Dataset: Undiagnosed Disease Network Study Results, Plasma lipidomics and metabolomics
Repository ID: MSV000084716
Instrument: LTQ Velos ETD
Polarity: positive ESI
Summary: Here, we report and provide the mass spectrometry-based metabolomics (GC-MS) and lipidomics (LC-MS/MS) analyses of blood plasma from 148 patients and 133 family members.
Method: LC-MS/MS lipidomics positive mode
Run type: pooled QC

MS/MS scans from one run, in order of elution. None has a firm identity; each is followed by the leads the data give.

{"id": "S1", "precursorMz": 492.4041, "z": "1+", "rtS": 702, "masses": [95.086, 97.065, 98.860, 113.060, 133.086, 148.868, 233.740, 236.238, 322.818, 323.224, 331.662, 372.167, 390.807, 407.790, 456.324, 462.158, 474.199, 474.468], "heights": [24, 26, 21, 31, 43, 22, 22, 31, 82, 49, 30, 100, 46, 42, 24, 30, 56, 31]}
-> Fragments with one fitting formula: 133.086 C6H13O3+, 113.060 C6H9O2+, 97.065 C6H9O+, 95.086 C7H11+.

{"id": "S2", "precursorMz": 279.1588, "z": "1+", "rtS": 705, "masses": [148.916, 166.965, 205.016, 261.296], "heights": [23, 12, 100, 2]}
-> Ion formula probably C16H23O4+. Some main peaks are unassigned, so the spectrum may be mixed.

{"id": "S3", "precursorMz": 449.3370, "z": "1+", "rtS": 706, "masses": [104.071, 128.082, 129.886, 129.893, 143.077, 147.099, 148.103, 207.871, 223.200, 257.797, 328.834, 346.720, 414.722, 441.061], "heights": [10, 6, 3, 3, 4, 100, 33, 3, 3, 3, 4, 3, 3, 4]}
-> Ion formula probably C26H45N2O4+. This scan alone may not settle the call. Some main peaks are unassigned, so the spectrum may be mixed.

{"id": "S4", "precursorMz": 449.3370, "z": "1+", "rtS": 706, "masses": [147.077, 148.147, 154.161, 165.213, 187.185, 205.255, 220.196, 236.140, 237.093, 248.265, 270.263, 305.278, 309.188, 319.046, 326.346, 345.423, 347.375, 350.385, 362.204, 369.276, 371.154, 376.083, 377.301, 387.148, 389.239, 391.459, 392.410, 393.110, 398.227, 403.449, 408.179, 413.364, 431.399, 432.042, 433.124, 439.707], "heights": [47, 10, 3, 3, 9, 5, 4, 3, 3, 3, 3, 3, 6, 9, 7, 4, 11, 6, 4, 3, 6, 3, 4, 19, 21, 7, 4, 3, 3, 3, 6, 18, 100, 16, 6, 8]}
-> Ion formula probably C26H45N2O4+. This scan alone may not settle the call. Some main peaks are unassigned, so the spectrum may be mixed.

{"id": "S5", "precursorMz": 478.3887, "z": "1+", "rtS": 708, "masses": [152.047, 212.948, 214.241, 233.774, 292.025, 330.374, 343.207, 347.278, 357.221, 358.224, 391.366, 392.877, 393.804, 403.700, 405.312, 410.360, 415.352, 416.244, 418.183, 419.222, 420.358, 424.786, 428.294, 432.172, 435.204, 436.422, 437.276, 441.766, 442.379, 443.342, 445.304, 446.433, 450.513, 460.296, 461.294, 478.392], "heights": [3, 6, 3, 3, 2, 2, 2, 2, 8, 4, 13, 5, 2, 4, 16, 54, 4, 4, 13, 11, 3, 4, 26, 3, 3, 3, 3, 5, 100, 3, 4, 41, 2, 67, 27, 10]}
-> Ion formula probably C29H52NO4+. This scan alone may not settle the call. Some main peaks are unassigned, so the spectrum may be mixed.

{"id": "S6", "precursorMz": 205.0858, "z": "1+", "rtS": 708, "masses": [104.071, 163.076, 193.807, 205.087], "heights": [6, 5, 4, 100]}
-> Composition C12H13O3+; not identified further. This scan alone may not settle the call.

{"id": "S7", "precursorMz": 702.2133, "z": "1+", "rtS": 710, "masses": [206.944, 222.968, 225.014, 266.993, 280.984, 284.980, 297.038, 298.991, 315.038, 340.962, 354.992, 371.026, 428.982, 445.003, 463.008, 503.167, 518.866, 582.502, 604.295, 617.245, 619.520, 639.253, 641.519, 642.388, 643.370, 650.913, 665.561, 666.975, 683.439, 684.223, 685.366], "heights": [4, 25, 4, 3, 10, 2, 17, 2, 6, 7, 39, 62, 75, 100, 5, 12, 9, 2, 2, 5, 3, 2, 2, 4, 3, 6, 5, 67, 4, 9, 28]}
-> Likely siloxane background ion. This scan alone may not settle the call.

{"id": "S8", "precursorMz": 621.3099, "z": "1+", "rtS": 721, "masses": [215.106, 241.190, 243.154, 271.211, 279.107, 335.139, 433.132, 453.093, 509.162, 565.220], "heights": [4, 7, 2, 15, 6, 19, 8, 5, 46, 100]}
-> Composition C33H51O7P2+; not identified further. This scan alone may not settle the call. Some main peaks are unassigned, so the spectrum may be mixed.

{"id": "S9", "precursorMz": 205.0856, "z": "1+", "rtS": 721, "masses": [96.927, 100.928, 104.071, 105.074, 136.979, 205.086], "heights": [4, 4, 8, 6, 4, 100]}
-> Ion formula probably C12H13O3+. This scan alone may not settle the call.

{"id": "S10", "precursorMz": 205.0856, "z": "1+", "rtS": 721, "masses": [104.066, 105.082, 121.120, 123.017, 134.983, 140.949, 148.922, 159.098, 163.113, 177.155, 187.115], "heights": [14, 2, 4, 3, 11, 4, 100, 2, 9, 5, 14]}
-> Ion formula probably C12H13O3+. This scan alone may not settle the call. Some main peaks are unassigned, so the spectrum may be mixed.

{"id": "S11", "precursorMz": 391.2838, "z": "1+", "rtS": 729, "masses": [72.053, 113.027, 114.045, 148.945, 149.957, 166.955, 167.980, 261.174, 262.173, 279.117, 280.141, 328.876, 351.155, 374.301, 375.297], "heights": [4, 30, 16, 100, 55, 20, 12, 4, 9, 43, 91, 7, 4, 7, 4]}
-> Composition C24H39O4+; not identified further. This scan alone may not settle the call. Some main peaks are unassigned, so the spectrum may be mixed.

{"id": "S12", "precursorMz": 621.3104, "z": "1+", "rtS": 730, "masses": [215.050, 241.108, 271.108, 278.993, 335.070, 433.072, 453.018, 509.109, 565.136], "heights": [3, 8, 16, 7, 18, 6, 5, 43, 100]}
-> Composition C33H51O7P2+; not identified further. This scan alone may not settle the call. Some main peaks are unassigned, so the spectrum may be mixed.

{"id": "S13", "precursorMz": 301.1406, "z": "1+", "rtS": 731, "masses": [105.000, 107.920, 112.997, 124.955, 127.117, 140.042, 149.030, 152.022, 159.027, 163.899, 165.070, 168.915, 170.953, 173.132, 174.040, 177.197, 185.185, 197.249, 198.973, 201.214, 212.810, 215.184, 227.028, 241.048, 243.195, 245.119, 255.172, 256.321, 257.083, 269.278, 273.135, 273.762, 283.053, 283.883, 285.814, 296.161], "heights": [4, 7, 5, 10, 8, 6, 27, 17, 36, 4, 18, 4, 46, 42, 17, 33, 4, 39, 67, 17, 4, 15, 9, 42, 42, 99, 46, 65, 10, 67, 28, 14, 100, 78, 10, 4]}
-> Ion formula probably C16H22NaO4+. This scan alone may not settle the call.

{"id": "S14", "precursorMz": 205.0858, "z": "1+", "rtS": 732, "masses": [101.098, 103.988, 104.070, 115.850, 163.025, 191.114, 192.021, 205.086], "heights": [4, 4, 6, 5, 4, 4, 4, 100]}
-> Ion formula probably C12H13O3+. This scan alone may not settle the call.

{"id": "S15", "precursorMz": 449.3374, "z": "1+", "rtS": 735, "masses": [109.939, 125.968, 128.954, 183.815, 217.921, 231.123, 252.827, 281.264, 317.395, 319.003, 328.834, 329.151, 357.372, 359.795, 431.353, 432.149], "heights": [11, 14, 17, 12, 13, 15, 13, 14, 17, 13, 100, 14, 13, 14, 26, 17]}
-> Ion formula probably C26H45N2O4+. This scan alone may not settle the call.

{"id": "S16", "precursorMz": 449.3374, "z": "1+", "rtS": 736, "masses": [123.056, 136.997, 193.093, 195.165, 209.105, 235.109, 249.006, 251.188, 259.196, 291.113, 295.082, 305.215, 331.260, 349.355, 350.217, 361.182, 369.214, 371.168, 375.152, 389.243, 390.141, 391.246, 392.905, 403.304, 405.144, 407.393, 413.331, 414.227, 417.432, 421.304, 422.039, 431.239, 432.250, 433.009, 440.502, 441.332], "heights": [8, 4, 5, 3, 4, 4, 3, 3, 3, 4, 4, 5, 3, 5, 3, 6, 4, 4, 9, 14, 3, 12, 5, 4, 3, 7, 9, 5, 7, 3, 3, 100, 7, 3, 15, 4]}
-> Ion formula probably C26H45N2O4+. This scan alone may not settle the call. Some main peaks are unassigned, so the spectrum may be mixed.
